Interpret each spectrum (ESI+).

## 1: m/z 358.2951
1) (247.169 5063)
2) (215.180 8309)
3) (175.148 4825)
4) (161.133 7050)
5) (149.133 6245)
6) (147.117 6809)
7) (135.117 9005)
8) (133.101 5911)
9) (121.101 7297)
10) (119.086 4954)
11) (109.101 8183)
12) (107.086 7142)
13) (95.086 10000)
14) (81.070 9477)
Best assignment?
Composition C20H40NO4+; not identified further. A better scan would help confirm this. Retention 295 s.

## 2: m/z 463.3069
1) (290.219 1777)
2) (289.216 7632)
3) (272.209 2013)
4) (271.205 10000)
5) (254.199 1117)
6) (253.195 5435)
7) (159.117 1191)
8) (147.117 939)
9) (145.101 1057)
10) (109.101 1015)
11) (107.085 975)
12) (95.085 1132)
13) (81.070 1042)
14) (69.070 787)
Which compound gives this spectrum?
Likely formula C27H42O6 ([M+H]+, ion C27H43O6+). A better scan would help confirm this. Retention 295 s.

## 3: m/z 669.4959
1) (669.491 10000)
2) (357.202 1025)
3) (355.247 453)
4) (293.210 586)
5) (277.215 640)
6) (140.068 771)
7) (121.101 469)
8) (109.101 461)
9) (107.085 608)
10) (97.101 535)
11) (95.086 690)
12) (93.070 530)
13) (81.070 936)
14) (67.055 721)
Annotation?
By mass alone: 95.086 C7H11+, 81.070 C6H9+, 67.055 C5H7+. Retention 295 s.

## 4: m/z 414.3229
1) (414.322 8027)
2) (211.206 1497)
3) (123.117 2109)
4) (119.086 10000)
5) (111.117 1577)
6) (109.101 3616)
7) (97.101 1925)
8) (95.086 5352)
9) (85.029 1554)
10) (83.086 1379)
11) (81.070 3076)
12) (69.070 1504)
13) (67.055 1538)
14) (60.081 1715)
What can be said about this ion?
Composition C23H44NO5+; not identified further. Retention 293 s.

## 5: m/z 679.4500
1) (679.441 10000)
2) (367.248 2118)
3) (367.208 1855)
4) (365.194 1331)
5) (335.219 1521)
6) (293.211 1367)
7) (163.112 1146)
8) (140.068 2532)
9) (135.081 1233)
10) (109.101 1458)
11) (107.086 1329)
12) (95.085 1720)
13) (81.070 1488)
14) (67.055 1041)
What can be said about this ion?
By mass alone: 109.101 C8H13+, 95.085 C7H11+, 81.070 C6H9+. Retention 293 s.

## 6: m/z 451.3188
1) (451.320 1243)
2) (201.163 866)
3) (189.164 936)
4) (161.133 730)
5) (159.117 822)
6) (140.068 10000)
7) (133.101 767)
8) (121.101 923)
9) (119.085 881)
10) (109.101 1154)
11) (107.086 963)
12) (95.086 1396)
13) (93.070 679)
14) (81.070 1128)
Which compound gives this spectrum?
Composition C30H43O3+; not identified further. Much of the strong signal is not assigned to this ion. Retention 293 s.

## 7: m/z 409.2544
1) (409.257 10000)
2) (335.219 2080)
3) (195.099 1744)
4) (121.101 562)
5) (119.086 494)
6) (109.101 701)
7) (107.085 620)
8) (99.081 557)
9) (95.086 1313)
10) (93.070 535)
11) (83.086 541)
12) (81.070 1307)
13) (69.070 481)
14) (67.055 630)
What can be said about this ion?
Tentative composition C21H38NaO6+. Retention 291 s.

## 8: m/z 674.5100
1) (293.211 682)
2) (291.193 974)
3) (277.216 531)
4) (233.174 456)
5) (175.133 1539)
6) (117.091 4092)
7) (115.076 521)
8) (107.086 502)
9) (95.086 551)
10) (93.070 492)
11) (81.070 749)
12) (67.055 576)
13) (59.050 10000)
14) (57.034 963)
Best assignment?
Likely PPG (11), CC(O)COC(C)COC(C)COC(C)COC(C)COC(C)COC(C)COC(C)COC(C)COC(C)COC(C)CO (C33H68O12, [M+NH4]+). Likely class: Organooxygen compounds. Retention 291 s.
Candidates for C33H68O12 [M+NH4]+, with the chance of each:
- 89% PPG (11), CC(O)COC(C)COC(C)COC(C)COC(C)COC(C)COC(C)COC(C)COC(C)COC(C)COC(C)CO
- 11% none of these

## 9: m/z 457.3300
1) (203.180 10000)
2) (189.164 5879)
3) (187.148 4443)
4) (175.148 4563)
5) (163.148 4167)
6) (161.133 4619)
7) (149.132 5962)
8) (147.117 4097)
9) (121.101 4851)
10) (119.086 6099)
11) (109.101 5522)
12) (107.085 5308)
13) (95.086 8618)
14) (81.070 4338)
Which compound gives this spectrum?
Likely formula C29H44O4 ([M+H]+, ion C29H45O4+). Retention 291 s.

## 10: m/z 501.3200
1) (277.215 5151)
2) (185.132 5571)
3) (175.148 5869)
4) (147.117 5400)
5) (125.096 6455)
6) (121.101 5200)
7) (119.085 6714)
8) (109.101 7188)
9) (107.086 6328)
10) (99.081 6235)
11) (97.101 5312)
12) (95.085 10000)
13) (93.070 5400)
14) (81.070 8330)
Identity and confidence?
Tentative composition C30H45O6+. Retention 294 s.

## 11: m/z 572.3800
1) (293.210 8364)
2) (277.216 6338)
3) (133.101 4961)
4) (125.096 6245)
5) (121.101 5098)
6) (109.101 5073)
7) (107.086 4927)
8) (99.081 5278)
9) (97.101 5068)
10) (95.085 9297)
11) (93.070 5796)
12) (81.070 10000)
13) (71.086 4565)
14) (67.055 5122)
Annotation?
Tentative composition C30H54NO9+. Retention 294 s.

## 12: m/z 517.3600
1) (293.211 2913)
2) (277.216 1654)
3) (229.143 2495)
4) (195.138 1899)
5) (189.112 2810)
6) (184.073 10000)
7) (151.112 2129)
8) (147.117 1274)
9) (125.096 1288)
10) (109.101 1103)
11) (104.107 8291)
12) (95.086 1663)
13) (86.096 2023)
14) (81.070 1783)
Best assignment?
By mass alone: 104.107 C5H14NO+, 86.096 C5H12N+, 81.070 C6H9+. Possible markers: 104.107 (choline). Retention 294 s.

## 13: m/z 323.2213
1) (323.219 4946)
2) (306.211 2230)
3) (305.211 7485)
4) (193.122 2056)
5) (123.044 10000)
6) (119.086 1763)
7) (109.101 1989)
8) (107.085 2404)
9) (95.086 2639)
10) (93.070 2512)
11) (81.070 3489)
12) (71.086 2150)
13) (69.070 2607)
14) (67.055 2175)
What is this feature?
Likely formula C19H30O4 ([M+H]+, ion C19H31O4+). Retention 296 s.

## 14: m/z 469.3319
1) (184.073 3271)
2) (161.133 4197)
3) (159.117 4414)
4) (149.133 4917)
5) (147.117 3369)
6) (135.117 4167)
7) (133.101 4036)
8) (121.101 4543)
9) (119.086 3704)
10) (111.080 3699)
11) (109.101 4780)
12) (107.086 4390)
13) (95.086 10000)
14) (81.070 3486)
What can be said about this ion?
By mass alone: 149.133 C11H17+, 109.101 C8H13+, 95.086 C7H11+. Retention 292 s.

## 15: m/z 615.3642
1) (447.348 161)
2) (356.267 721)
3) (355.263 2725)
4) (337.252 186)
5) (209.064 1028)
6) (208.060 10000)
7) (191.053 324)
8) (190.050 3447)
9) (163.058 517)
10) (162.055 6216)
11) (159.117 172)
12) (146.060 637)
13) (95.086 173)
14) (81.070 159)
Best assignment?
Tentative composition C34H51N2O8+. Likely class: Steroids and steroid derivatives. Retention 290 s.

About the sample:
Organism or sample type: Mus musculus
Acquired on: Q Exactive
Preparation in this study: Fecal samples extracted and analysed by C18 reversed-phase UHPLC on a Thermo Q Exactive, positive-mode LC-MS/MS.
Strain: C57BL/6N
Latitude and longitude as deposited: 42.06 N, 87.67 W
Time: before sleep disruption
Material: feces
Treatment: control (no sleep disruption)
Medium: regular chow diet
Method: C18 RP UHPLC, Q Exactive, positive mode
Dataset: ONR MouseStudy
